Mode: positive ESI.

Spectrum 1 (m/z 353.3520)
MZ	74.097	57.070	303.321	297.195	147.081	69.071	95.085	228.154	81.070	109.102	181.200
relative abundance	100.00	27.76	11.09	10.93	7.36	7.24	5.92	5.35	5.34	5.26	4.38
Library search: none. Tentative formulas, best first: C22H45N2O+, score 0.60. If right, neutral C22H44N2O, [M+H]+. If C22H45N2O+: main product ions: 109.102 C8H13+, 95.085 C7H11+, 81.070 C6H9+, 74.097 C4H12N+, 69.071 C5H9+, 57.070 C4H9+. Eluted at 5.8 min.

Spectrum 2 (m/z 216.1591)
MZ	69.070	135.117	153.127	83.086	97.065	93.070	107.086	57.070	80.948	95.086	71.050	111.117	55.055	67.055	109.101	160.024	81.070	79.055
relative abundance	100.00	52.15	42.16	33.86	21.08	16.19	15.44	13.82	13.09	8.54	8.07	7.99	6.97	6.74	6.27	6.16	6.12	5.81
Likely formula C11H18O3 ([M+NH4]+, ion C11H22NO3+). Confidence 0.86. Eluted at 5.9 min.
Peak formulas, by exact mass: 153.127: C10H17O+; 135.117: C10H15+; 111.117: C8H15+; 109.101: C8H13+; 107.086: C8H11+; 97.065: C6H9O+; 95.086: C7H11+; 93.070: C7H9+; 83.086: C6H11+; 81.070: C6H9+; 79.055: C6H7+; 71.050: C4H7O+; 69.070: C5H9+; 67.055: C5H7+; 57.070: C4H9+; 55.055: C4H7+

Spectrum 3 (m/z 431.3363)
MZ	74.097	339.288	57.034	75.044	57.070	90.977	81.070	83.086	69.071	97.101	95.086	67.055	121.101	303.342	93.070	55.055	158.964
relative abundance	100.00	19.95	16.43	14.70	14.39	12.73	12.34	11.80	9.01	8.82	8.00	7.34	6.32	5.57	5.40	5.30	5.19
Composition C24H47O6+; not identified further. This ion alone may not settle the call. Some main peaks are unassigned, so the spectrum may be mixed. Eluted at 5.9 min.

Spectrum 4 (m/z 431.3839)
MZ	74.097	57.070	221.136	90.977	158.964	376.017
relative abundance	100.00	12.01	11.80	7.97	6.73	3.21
Ion formula probably C24H51N2O4+. Confidence 0.68. Eluted at 5.9 min.
Peak formulas, by exact mass: 74.097: C4H12N+; 57.070: C4H9+

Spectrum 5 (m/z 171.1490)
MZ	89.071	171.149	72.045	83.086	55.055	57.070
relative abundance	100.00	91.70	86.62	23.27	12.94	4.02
Likely formula C9H18N2O ([M+H]+, ion C9H19N2O+). Confidence 0.90. Eluted at 5.9 min.
Ranked candidates for C9H18N2O [M+H]+: 3-Cyclohexyl-1,1-dimethylurea, CN(C)C(=O)NC1CCCCC1 0.28; none of these 0.72
Peak formulas, by exact mass: 171.149: precursor; 89.071: C3H9N2O+; 83.086: C6H11+; 72.045: C3H6NO+; 57.070: C4H9+; 55.055: C4H7+

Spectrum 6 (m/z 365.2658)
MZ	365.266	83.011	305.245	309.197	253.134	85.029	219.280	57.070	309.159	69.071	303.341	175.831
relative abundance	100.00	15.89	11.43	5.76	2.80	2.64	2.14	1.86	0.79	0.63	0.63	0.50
[M+Na]+ of C20H38O4; a weak lead is 9-acetyloxyoctadecanoic acid, CCCCCCCCCC(CCCCCCCC(=O)O)OC(C)=O or something close to it. Confidence 0.51. Eluted at 5.9 min.
Ranked candidates for C20H38O4 [M+Na]+: 9-acetyloxyoctadecanoic acid, CCCCCCCCCC(CCCCCCCC(=O)O)OC(C)=O 0.10; 10-acetyloxyoctadecanoic acid, CCCCCCCCC(CCCCCCCCC(=O)O)OC(C)=O 0.10; 8-acetyloxyoctadecanoic acid, CCCCCCCCCCC(CCCCCCC(=O)O)OC(C)=O 0.08; 12-acetyloxyoctadecanoic acid, CCCCCCC(CCCCCCCCCCC(=O)O)OC(C)=O 0.03; 7-acetyloxyoctadecanoic acid, CCCCCCCCCCCC(CCCCCC(=O)O)OC(C)=O 0.03; none of these 0.66
Peak formulas, by exact mass: 365.266: precursor; 305.245: C18H34NaO2+; 85.029: C4H5O2+; 83.011: C2H4NaO2+; 57.070: C4H9+

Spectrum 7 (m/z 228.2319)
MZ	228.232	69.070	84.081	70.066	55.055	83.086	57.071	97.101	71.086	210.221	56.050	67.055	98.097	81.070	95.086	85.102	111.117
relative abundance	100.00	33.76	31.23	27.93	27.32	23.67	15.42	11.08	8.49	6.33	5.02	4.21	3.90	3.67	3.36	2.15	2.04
Likely formula C14H29NO ([M+H]+, ion C14H30NO+). Confidence 0.86. Eluted at 6.0 min.
Peak formulas, by exact mass: 228.232: precursor; 210.221: C14H28N+; 111.117: C8H15+; 98.097: C6H12N+; 97.101: C7H13+; 95.086: C7H11+; 85.102: C6H13+; 84.081: C5H10N+; 83.086: C6H11+; 81.070: C6H9+; 71.086: C5H11+; 70.066: C4H8N+; 69.070: C5H9+; 67.055: C5H7+; 57.071: C4H9+; 56.050: C3H6N+; 55.055: C4H7+

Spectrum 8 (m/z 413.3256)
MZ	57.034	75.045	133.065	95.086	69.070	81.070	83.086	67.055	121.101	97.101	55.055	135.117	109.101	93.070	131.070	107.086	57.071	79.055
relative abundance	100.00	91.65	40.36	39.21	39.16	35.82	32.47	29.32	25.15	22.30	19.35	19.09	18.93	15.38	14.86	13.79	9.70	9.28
Likely formula C24H44O5 ([M+H]+, ion C24H45O5+). Confidence 0.71. Eluted at 5.9 min.
Peak formulas, by exact mass: 135.117: C10H15+; 133.065: C9H9O+; 131.070: C6H11O3+; 121.101: C9H13+; 109.101: C8H13+; 107.086: C8H11+; 97.101: C7H13+; 95.086: C7H11+; 93.070: C7H9+; 83.086: C6H11+; 81.070: C6H9+; 79.055: C6H7+; 75.045: C3H7O2+; 69.070: C5H9+; 67.055: C5H7+; 57.071: C4H9+; 57.034: C3H5O+; 55.055: C4H7+

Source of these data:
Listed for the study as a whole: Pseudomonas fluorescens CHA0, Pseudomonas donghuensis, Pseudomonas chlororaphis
Instrument: Q Exactive HF
Preparation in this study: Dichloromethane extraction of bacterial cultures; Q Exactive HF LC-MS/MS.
Sample: extract: dichloromethane
Data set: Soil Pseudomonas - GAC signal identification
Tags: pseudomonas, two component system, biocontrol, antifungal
